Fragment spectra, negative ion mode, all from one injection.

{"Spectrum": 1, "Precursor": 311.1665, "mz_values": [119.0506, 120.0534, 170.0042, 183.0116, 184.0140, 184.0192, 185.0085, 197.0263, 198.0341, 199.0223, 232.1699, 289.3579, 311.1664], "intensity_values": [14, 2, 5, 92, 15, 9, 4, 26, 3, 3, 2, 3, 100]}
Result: Ion C17H27O3S-, likely [M-H]- of C17H28O3S; structure open. Class: Benzene and substituted derivatives. This scan alone may not settle the call. RT = 8.7 min Collision energy 15.
Fragment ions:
- 119.0506 C8H7O-
- 183.0116 C8H7O3S-
- 197.0263 C9H9O3S-
- 311.1664 precursor
Chance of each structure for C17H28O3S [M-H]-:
- 4-undecan-3-ylbenzenesulfonic acid, CCCCCCCCC(CC)c1ccc(S(=O)(=O)O)cc1: 0.12
- 4-undecan-6-ylbenzenesulfonic acid, CCCCCC(CCCCC)c1ccc(S(=O)(=O)O)cc1: 0.10
- C11-LAS, CCCCCCC(CCCC)c1ccc(S(=O)(=O)O)cc1: 0.06
- 4-undecan-2-ylbenzenesulfonic acid, CCCCCCCCCC(C)c1ccc(S(=O)(=O)O)cc1: 0.06
- not listed: 0.66

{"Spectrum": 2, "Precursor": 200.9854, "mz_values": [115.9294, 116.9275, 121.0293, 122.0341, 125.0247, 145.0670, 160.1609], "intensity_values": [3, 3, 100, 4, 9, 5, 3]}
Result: Mass differences fit SO3 to 121.0293. Candidate ion formulas, none certain: C7H5O5S- 0.77. Top candidate: [M-H]- of C7H6O5S. Assuming C7H5O5S-: fragments: 125.0247 C6H5O3-, 121.0293 C7H5O2-. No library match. RT = 9.0 min Collision energy 15.

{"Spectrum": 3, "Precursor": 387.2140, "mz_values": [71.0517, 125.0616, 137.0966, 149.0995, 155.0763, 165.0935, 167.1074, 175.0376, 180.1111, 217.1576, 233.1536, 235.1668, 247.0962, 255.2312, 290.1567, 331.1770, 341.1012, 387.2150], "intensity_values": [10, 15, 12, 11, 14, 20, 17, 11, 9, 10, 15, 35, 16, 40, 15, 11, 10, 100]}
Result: No formula scored well. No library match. RT = 9.0 min Collision energy 15.

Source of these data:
Instrument: Waters SYNAPT G2-S
